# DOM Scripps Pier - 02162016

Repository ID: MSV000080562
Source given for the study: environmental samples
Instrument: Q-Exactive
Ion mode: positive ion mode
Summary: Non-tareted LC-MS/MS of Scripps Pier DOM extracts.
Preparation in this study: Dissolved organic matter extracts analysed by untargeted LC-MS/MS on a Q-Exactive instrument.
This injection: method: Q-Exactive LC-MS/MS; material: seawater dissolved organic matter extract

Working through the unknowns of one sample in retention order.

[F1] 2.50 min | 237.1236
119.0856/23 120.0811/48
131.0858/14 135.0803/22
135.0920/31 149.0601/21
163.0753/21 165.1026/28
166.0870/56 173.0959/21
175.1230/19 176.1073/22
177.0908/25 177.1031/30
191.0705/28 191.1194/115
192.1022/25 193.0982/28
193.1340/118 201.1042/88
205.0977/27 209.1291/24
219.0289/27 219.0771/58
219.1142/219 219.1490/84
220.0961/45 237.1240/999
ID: Ion formula C12H17N2O3+; adduct and structure open.

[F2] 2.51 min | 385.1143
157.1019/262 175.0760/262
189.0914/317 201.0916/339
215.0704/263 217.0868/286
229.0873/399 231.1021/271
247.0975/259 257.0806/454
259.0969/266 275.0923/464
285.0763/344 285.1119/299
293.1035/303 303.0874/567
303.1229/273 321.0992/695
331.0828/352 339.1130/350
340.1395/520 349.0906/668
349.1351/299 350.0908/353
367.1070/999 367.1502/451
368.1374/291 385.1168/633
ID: Precursor loses 3 H2O to 331.0828, CH2O2 + H2O to 321.0992. Low-mass fragments fit 157.1019 C12H13+. Formula: undetermined. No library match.

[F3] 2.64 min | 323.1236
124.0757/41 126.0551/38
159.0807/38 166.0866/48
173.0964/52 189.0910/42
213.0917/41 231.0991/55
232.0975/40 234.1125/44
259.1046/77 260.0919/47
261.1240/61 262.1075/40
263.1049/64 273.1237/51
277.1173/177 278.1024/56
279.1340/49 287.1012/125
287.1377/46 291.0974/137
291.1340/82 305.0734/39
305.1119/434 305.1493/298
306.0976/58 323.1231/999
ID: Ion formula C15H19N2O6+; adduct and structure open.

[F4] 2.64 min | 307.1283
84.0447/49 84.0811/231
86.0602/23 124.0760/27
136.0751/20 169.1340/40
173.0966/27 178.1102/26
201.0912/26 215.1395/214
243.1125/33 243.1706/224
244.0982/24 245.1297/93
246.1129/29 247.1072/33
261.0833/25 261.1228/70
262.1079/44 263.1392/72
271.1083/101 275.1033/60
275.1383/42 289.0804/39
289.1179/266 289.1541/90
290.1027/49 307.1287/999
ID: Best ion formula, uncertain: C15H19N2O5+.
Annotated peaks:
- 307.1287 precursor
- 290.1027 C15H16NO5+ (loss of NH3)
- 289.1179 C15H17N2O4+ (loss of H2O)
- 275.1033 C14H15N2O4+ (loss of CH4O)
- 271.1083 C15H15N2O3+ (loss of 2 H2O)
- 263.1392 C14H19N2O3+ (loss of CO2)
- 262.1079 C14H16NO4+ (loss of CH3NO)
- 261.1228 C14H17N2O3+ (loss of CH2O2)
- 247.1072 C13H15N2O3+ (loss of C2H4O2)
- 246.1129 C14H16NO3+ (loss of CH3NO2)
- 245.1297 C14H17N2O2+ (loss of CH2O3)
- 244.0982 C14H14NO3+ (loss of CH5NO2)
- 243.1125 C14H15N2O2+ (loss of CH2O2 + H2O)
- 201.0912 C13H13O2+ (loss of C2H6N2O3)
- 173.0966 C12H13O+ (loss of C3H6N2O4)
- 136.0751 C8H10NO+ (loss of C7H9NO4)
- 124.0760 C7H10NO+ (loss of C8H9NO4)
- 86.0602 C4H8NO+
- 84.0811 C5H10N+
- 84.0447 C4H6NO+

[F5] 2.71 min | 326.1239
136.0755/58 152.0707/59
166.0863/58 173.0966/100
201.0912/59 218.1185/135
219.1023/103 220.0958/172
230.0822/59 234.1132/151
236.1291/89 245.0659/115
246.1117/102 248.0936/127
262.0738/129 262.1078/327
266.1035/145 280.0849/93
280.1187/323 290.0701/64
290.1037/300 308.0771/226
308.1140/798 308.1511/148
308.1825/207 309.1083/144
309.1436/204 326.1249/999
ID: C15H20NO7+; most likely C15H19NO7 as [M+H]+. No structure assigned.
Annotated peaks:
- 326.1249 precursor
- 308.1140 C15H18NO6+ (loss of H2O)
- 290.1037 C15H16NO5+ (loss of 2 H2O)
- 280.1187 C14H18NO5+ (loss of CH2O2)
- 266.1035 C13H16NO5+ (loss of C2H4O2)
- 262.1078 C14H16NO4+ (loss of CH2O2 + H2O)
- 245.0659 C10H13O7+ (loss of C5H7N)
- 236.1291 C13H18NO3+ (loss of C2H2O4)
- 234.1132 C13H16NO3+ (loss of C2H4O4)
- 230.0822 C13H12NO3+ (loss of C2H8O4)
- 219.1023 C13H15O3+ (loss of C2H5NO4)
- 218.1185 C13H16NO2+ (loss of C2H4O5)
- 201.0912 C13H13O2+ (loss of C2H7NO5)
- 173.0966 C12H13O+ (loss of C3H7NO6)
- 166.0863 C9H12NO2+ (loss of C6H8O5)
- 152.0707 C8H10NO2+ (loss of C7H10O5)
- 136.0755 C8H10NO+ (loss of C7H10O6)

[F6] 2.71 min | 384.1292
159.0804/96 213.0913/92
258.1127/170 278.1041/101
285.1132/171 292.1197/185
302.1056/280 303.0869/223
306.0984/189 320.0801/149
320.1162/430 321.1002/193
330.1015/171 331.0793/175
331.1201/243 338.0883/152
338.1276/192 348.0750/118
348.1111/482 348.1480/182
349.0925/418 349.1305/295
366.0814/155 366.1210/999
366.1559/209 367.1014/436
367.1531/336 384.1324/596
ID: Precursor loses H2O + NH3 to 349.0925, C2H6O to 338.0883. Formula: undetermined. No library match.

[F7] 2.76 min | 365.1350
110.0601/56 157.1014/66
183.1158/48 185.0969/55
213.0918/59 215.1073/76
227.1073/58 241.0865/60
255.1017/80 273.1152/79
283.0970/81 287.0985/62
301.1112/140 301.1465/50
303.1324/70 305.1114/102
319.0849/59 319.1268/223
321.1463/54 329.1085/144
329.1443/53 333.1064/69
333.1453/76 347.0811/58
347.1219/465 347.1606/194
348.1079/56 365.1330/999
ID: Precursor loses NH3 to 348.1079, CO2 to 321.1463. Low-mass fragments fit 157.1014 C12H13+, 110.0601 C6H8NO+. Formula: undetermined. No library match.

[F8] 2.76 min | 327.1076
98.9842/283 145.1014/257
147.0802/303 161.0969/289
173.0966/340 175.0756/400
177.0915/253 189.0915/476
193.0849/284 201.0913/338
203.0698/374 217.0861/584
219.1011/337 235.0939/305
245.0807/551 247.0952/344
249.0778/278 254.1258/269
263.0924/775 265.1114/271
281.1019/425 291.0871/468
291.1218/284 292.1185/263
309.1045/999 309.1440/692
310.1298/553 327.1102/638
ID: Ion formula C15H19O8+; adduct and structure open.
Annotated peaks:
- 327.1102 precursor
- 291.0871 C15H15O6+ (loss of 2 H2O)
- 281.1019 C14H17O6+ (loss of CH2O2)
- 263.0924 C14H15O5+ (loss of CH2O2 + H2O)
- 245.0807 C14H13O4+ (loss of CH6O4)
- 219.1011 C13H15O3+ (loss of C2H4O5)
- 217.0861 C13H13O3+ (loss of C2H6O5)
- 203.0698 C12H11O3+ (loss of C3H8O5)
- 201.0913 C13H13O2+ (loss of C2H6O6)
- 189.0915 C12H13O2+ (loss of C3H6O6)
- 177.0915 C11H13O2+ (loss of C4H6O6)
- 175.0756 C11H11O2+ (loss of C4H8O6)
- 173.0966 C12H13O+ (loss of C3H6O7)
- 161.0969 C11H13O+ (loss of C4H6O7)
- 147.0802 C10H11O+ (loss of C5H8O7)
- 145.1014 C11H13+ (loss of C4H6O8)

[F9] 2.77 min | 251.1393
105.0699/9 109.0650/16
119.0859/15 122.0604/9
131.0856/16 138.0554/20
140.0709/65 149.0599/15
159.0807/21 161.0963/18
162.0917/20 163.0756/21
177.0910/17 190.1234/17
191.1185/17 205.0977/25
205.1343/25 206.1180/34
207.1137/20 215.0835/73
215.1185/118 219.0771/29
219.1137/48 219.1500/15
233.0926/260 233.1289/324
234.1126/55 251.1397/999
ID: C13H19N2O3+; most likely C13H18N2O3 as [M+H]+. No structure assigned.
Annotated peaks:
- 251.1397 precursor
- 234.1126 C13H16NO3+ (loss of NH3)
- 233.1289 C13H17N2O2+ (loss of H2O)
- 219.1137 C12H15N2O2+ (loss of CH4O)
- 215.1185 C13H15N2O+ (loss of 2 H2O)
- 207.1137 C11H15N2O2+ (loss of C2H4O)
- 206.1180 C12H16NO2+ (loss of CH3NO)
- 205.1343 C12H17N2O+ (loss of CH2O2)
- 205.0977 C11H13N2O2+ (loss of C2H6O)
- 191.1185 C11H15N2O+ (loss of C2H4O2)
- 190.1234 C12H16NO+ (loss of CH3NO2)
- 177.0910 C11H13O2+ (loss of C2H6N2O)
- 163.0756 C10H11O2+ (loss of C3H8N2O)
- 162.0917 C10H12NO+ (loss of C3H7NO2)
- 161.0963 C11H13O+ (loss of C2H6N2O2)
- 159.0807 C11H11O+ (loss of C2H8N2O2)
- 149.0599 C9H9O2+ (loss of C4H10N2O)
- 140.0709 C7H10NO2+ (loss of C6H9NO)
- 138.0554 C7H8NO2+ (loss of C6H11NO)
- 131.0856 C10H11+ (loss of C3H8N2O3)
- 119.0859 C9H11+ (loss of C4H8N2O3)
- 109.0650 C7H9O+ (loss of C6H10N2O2)

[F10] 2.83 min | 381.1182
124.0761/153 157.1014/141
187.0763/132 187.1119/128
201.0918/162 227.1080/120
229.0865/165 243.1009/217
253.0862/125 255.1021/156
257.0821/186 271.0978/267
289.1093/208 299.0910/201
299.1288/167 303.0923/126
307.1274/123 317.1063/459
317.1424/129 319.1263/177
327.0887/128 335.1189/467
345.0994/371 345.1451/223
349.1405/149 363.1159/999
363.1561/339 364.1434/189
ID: Low-mass fragments fit 157.1014 C12H13+, 124.0761 C7H10NO+. Formula: undetermined. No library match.

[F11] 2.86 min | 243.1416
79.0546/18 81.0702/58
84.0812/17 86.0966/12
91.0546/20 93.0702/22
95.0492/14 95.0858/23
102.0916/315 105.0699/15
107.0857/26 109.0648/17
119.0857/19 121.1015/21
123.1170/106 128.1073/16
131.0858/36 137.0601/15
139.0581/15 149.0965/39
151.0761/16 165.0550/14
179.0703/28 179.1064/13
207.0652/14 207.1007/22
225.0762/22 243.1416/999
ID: Low-mass fragments fit 123.1170 C9H15+, 121.1015 C9H13+, 109.0648 C7H9O+, 107.0857 C8H11+, 102.0916 C5H12NO+, 95.0858 C7H11+, 93.0702 C7H9+, 84.0812 C5H10N+, 81.0702 C6H9+, 79.0546 C6H7+. Formula: undetermined. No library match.

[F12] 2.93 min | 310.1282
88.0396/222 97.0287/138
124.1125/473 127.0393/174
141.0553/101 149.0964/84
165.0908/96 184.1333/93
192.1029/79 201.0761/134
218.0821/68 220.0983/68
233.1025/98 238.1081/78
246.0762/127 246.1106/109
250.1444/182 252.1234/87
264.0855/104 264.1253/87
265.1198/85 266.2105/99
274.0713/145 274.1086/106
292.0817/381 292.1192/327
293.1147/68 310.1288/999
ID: C15H20NO6+; most likely C15H19NO6 as [M+H]+. No structure assigned. This scan alone may not settle the call.
Annotated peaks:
- 310.1288 precursor
- 292.1192 C15H18NO5+ (loss of H2O)
- 274.1086 C15H16NO4+ (loss of 2 H2O)
- 252.1234 C13H18NO4+ (loss of C2H2O2)
- 246.0762 C13H12NO4+ (loss of C2H8O2)
- 238.1081 C12H16NO4+ (loss of C3H4O2)
- 233.1025 C10H17O6+ (loss of C5H3N)
- 218.0821 C12H12NO3+ (loss of C3H8O3)
- 201.0761 C9H13O5+ (loss of C6H7NO)
- 192.1029 C11H14NO2+ (loss of C4H6O4)
- 165.0908 C10H13O2+ (loss of C5H7NO4)
- 149.0964 C10H13O+ (loss of C5H7NO5)
- 141.0553 C7H9O3+ (loss of C8H11NO3)
- 127.0393 C6H7O3+ (loss of C9H13NO3)
- 124.1125 C8H14N+ (loss of C7H6O6)
- 97.0287 C5H5O2+
- 88.0396 C3H6NO2+

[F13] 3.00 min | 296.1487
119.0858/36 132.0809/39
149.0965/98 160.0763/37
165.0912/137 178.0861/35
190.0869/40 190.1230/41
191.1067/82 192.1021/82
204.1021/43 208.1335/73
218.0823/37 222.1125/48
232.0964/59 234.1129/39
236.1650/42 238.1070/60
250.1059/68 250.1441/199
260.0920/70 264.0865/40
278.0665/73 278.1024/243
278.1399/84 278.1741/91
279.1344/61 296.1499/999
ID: C15H22NO5+; most likely C15H21NO5 as [M+H]+. No structure assigned.
Annotated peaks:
- 296.1499 precursor
- 278.1399 C15H20NO4+ (loss of H2O)
- 250.1441 C14H20NO3+ (loss of CH2O2)
- 238.1070 C12H16NO4+ (loss of C3H6O)
- 234.1129 C13H16NO3+ (loss of C2H6O2)
- 232.0964 C13H14NO3+ (loss of C2H8O2)
- 222.1125 C12H16NO3+ (loss of C3H6O2)
- 218.0823 C12H12NO3+ (loss of C3H10O2)
- 208.1335 C12H18NO2+ (loss of C3H4O3)
- 204.1021 C12H14NO2+ (loss of C3H8O3)
- 192.1021 C11H14NO2+ (loss of C4H8O3)
- 191.1067 C12H15O2+ (loss of C3H7NO3)
- 190.1230 C12H16NO+ (loss of C3H6O4)
- 190.0869 C11H12NO2+ (loss of C4H10O3)
- 178.0861 C10H12NO2+ (loss of C5H10O3)
- 165.0912 C10H13O2+ (loss of C5H9NO3)
- 160.0763 C10H10NO+ (loss of C5H12O4)
- 149.0965 C10H13O+ (loss of C5H9NO4)
- 132.0809 C9H10N+ (loss of C6H12O5)
- 119.0858 C9H11+ (loss of C6H11NO5)

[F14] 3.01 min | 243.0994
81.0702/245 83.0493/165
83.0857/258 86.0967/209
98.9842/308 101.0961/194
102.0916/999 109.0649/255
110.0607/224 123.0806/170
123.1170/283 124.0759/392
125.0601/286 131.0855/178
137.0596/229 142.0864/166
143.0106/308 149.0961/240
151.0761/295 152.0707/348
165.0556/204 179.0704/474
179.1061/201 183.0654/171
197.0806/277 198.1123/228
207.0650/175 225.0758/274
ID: Low-mass fragments fit 152.0707 C8H10NO2+, 151.0761 C9H11O2+, 149.0961 C10H13O+, 142.0864 C7H12NO2+, 131.0855 C10H11+, 125.0601 C7H9O2+, 124.0759 C7H10NO+, 123.1170 C9H15+, 123.0806 C8H11O+, 110.0607 C6H8NO+, 109.0649 C7H9O+, 102.0916 C5H12NO+, 101.0961 C6H13O+, 86.0967 C5H12N+, 83.0857 C6H11+, 83.0493 C5H7O+, 81.0702 C6H9+. Often a marker: 86.0967 (leucine or isoleucine immonium); isomers are possible. Formula: undetermined. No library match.

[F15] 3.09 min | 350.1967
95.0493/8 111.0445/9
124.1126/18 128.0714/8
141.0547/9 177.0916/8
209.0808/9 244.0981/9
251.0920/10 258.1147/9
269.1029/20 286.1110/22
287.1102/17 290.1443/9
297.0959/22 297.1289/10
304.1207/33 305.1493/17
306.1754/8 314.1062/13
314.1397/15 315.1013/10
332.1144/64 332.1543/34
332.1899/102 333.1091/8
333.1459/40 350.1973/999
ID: Low-mass fragments fit 141.0547 C7H9O3+, 128.0714 C6H10NO2+, 124.1126 C8H14N+, 111.0445 C6H7O2+, 95.0493 C6H7O+. Formula: undetermined. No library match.

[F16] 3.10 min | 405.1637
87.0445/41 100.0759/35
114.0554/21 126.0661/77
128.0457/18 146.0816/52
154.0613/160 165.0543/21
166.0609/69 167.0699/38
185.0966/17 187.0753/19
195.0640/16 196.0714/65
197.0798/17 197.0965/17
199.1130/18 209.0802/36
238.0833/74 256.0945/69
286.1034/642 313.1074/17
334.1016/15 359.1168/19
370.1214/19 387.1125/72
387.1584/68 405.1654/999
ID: Low-mass fragments fit 154.0613 C6H8N3O2+, 146.0816 C6H12NO3+, 126.0661 C5H8N3O+, 100.0759 C5H10NO+, 87.0445 C4H7O2+. Formula: undetermined. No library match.

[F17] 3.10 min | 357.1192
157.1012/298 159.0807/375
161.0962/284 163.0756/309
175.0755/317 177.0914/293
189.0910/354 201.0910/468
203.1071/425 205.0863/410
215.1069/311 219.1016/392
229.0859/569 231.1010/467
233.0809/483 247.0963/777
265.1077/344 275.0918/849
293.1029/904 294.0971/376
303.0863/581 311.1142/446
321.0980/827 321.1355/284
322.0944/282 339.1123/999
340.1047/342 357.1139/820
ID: Precursor loses 2 H2O to 321.0980, CH2O2 to 311.1142, CH2O2 + H2O to 293.1029. Low-mass fragments fit 157.1012 C12H13+. Formula: undetermined. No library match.

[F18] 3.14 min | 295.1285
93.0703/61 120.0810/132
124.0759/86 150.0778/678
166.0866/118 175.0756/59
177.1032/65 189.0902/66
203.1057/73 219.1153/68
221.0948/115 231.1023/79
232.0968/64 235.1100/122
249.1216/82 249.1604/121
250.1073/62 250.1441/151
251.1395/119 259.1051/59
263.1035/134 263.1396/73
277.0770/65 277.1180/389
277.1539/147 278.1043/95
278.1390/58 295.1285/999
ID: Ion formula C14H19N2O5+; adduct and structure open.

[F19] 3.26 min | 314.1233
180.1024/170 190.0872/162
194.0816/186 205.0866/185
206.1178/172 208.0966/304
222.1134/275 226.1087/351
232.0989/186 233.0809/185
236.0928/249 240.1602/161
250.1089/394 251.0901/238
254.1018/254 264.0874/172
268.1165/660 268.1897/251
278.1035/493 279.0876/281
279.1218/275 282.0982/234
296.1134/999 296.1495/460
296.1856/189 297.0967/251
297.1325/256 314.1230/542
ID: Ion formula C14H20NO7+; adduct and structure open. This scan alone may not settle the call.
Annotated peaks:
- 314.1230 precursor
- 297.0967 C14H17O7+ (loss of NH3)
- 296.1134 C14H18NO6+ (loss of H2O)
- 282.0982 C13H16NO6+ (loss of CH4O)
- 279.0876 C14H15O6+ (loss of H2O + NH3)
- 278.1035 C14H16NO5+ (loss of 2 H2O)
- 264.0874 C13H14NO5+ (loss of CH6O2)
- 254.1018 C12H16NO5+ (loss of C2H4O2)
- 236.0928 C12H14NO4+ (loss of C2H6O3)
- 233.0809 C13H13O4+ (loss of CH7NO3)
- 226.1087 C11H16NO4+ (loss of C3H4O3)
- 222.1134 C12H16NO3+ (loss of C2H4O4)
- 208.0966 C11H14NO3+ (loss of C3H6O4)
- 206.1178 C12H16NO2+ (loss of C2H4O5)
- 205.0866 C12H13O3+ (loss of C2H7NO4)
- 194.0816 C10H12NO3+ (loss of C4H8O4)
- 190.0872 C11H12NO2+ (loss of C3H8O5)
- 180.1024 C10H14NO2+ (loss of C4H6O5)
